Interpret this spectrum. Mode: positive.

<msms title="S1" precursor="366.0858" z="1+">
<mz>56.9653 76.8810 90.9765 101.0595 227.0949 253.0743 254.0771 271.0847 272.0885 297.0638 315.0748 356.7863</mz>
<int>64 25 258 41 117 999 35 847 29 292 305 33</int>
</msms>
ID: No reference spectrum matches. No confident formula. Retention time: 5.5 min.

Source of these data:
Source: Homo sapiens
Mass spectrometer: Q Exactive
Dose: dilution factor 1
Extract: 80% ethanol
Material: serum (NIST SRM 1950)
Method: Kinetex 2.6 um C18
Dataset: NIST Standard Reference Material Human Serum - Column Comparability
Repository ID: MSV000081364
